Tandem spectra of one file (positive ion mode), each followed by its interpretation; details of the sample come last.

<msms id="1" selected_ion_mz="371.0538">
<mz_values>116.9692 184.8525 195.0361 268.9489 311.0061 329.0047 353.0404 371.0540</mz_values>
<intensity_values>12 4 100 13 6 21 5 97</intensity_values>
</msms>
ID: Likely metal adduct ion. Confidence 0.78. Retention 43 s.

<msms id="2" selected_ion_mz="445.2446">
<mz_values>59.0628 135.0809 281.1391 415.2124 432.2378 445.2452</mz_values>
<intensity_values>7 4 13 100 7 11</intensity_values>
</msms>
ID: Ranked ion formulas (unconfirmed): C23H33N4O5+, score 0.13. Retention 46 s.

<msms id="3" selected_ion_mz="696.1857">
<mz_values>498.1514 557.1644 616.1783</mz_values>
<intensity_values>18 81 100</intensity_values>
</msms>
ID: Ranked ion formulas (unconfirmed): C41H30NO10+, score 0.12. Retention 48 s.

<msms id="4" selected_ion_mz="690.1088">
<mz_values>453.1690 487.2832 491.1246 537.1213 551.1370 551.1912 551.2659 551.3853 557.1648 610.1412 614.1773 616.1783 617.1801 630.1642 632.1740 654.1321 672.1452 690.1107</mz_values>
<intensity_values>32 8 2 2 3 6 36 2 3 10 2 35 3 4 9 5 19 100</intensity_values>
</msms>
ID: Mass differences fit HCl to 654.1321, HPO3 to 610.1412. Retention 51 s.

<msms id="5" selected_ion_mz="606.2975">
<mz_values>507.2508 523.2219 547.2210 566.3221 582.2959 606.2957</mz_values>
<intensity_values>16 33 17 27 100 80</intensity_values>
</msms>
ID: Tentative composition C30H50KNO7P+. This ion alone may not settle the call. Retention 71 s.

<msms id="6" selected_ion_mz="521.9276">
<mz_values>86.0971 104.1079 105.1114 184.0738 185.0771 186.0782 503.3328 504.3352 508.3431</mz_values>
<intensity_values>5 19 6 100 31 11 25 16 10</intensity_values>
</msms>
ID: By mass alone: 104.1079 C5H14NO+, 86.0971 C5H12N+. Commonly read as 104.1079 (choline), though other structures fit. Retention 80 s.

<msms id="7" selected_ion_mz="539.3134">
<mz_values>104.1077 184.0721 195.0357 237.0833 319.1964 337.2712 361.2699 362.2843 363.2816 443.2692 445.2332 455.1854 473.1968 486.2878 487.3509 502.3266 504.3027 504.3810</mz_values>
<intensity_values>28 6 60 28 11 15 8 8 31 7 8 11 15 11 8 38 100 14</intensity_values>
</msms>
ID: Mass differences fit C6H8O6 to 363.2816. By mass alone: 104.1077 C5H14NO+. Commonly read as 104.1077 (choline), though other structures fit. Retention 83 s.

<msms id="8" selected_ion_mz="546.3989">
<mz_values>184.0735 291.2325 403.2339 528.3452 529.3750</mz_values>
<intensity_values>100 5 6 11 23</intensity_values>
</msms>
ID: Mass differences fit NH3 to 529.3750. Retention 86 s.

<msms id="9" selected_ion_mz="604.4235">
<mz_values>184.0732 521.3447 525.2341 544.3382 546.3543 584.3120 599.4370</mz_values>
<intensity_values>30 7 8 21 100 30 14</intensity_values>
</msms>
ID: Ranked ion formulas (unconfirmed): C35H58NO7+, score 0.09. Retention 89 s.

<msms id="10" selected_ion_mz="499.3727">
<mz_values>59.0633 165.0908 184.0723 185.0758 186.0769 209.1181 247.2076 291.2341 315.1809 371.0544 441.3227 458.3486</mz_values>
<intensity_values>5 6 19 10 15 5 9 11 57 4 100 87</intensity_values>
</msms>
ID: Tentative composition C27H51N2O6+. This ion alone may not settle the call. Confidence 0.71. Retention 90 s.
Fragment ions: 165.0908 = C10H13O2+; 184.0723 = C9H12O4+•; 186.0769 = C8H12NO4+; 209.1181 = C12H17O3+; 315.1809 = C16H27O6+ (C11H24N2 lost); 441.3227 = C25H45O6+ (C2H6N2 lost); 458.3486 = C25H48NO6+ (C2H3N lost)

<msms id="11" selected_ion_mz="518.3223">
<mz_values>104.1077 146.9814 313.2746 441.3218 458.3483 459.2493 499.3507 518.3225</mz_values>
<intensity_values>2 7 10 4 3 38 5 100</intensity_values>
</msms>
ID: Probably LPC 16:0, C24H50NO7P, as [M+Na]+. Confidence 0.77. Retention 90 s.
Fragment ions: 104.1077 = C5H14NO+; 146.9814 = C2H5NaO4P+; 313.2746 = C19H37O3+; 459.2493 = C21H41NaO7P+ (C3H9N lost); 518.3225 = precursor

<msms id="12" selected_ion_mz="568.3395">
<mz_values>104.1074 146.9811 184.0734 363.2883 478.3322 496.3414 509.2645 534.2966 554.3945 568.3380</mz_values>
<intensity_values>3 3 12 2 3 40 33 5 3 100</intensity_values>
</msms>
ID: A weak lead: LPC 20:3, C28H52NO7P, [M+Na]+. This ion alone may not settle the call. Confidence 0.61. Retention 91 s.
Fragment ions: 104.1074 = C5H14NO+; 146.9811 = C2H5NaO4P+; 478.3322 = C24H49NO6P+ (C4H3NaO lost); 496.3414 = C24H51NO7P+ (C4HNa lost); 509.2645 = C25H43NaO7P+ (C3H9N lost); 568.3380 = precursor

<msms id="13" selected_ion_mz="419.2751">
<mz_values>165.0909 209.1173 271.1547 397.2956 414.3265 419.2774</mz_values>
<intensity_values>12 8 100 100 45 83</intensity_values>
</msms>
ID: Tentative composition C23H40NaO5+. This ion alone may not settle the call. Retention 93 s.

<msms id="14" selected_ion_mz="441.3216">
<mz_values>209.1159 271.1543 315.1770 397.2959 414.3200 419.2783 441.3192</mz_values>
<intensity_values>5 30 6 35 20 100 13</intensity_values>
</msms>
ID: The ion is C25H45O6+. This ion alone may not settle the call. Much of the strong signal is not assigned to this ion. Retention 93 s.

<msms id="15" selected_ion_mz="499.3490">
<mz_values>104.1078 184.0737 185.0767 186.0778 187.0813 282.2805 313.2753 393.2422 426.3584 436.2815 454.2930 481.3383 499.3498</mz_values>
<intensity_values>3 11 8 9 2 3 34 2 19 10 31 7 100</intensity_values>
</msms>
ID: Mass differences fit H2O to 481.3383, C2H7N to 454.2930. By mass alone: 104.1078 C5H14NO+. Ranked ion formulas (unconfirmed): C25H47N4O6+, score 0.30; C28H48N2NaO4+, score 0.10. Retention 100 s.

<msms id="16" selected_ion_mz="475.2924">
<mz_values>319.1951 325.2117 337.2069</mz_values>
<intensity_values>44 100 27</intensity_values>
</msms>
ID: Tentative composition C25H39N4O5+. The call may need more than this one scan. Confidence 0.56. Retention 113 s.
Fragment ions: 319.1951 = C22H25NO+•; 325.2117 = C17H29N2O4+ (C8H10N2O lost)

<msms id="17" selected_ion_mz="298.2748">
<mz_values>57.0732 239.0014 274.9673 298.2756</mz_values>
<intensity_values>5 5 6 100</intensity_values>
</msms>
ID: The ion is C18H36NO2+. Retention 115 s.

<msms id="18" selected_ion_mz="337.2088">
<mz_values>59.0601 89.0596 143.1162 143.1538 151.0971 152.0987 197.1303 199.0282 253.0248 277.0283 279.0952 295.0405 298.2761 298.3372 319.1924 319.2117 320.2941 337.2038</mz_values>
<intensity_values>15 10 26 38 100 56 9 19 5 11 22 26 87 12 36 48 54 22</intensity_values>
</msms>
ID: By mass alone: 143.1538 C8H19N2+, 89.0596 C4H9O2+, 59.0601 C2H7N2+. Retention 115 s.

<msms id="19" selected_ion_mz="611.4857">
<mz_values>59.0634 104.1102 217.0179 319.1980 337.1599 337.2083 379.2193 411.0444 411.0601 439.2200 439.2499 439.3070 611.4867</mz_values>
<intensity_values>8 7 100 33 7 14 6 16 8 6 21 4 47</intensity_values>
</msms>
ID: Tentative composition C31H67N2O9+. This ion alone may not settle the call. Retention 115 s.

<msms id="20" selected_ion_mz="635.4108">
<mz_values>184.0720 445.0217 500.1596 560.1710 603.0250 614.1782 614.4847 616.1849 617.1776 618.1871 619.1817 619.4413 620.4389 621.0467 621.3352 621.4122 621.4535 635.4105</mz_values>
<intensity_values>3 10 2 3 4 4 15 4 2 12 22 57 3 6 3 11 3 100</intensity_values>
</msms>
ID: Tentative composition C31H64KO10+. This ion alone may not settle the call. Much of the strong signal is not assigned to this ion. Retention 117 s.

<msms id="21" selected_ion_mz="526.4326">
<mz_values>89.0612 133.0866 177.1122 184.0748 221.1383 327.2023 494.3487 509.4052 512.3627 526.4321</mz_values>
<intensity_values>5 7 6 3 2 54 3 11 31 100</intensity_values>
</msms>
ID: C27H60NO8+; most likely C27H56O8 as [M+NH4]+. No structure assigned. Confidence 0.88. Retention 120 s.
Fragment ions: 327.2023 = C14H31O8+ (C13H29N lost); 509.4052 = C27H57O8+ (NH3 lost); 526.4321 = precursor

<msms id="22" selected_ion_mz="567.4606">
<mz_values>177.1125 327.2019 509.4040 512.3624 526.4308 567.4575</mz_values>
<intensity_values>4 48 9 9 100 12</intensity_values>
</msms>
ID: Tentative composition C29H63N2O8+. This ion alone may not settle the call. Retention 120 s.

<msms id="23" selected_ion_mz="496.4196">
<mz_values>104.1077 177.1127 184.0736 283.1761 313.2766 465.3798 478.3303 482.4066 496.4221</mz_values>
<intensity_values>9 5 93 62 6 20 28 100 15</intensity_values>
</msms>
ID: Mass differences fit CH5N to 465.3798. By mass alone: 104.1077 C5H14NO+. Retention 123 s.

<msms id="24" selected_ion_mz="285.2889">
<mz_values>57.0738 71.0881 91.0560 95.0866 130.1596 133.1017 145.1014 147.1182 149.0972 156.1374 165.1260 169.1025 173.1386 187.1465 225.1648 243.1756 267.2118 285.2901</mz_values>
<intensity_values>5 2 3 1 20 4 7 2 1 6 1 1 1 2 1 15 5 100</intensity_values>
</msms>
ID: By mass alone: 130.1596 C8H20N+. Retention 125 s.

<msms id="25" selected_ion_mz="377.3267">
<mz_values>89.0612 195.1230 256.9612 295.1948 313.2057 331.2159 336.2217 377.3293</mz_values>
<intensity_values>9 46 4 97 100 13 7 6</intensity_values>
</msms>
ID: Tentative composition C21H45O5+. Retention 130 s.

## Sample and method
Source: Mus musculus
Treatment: western diet (maternal)
Time: 10.3 months of age
Material: plasma
Method: QTOF positive mode
Study: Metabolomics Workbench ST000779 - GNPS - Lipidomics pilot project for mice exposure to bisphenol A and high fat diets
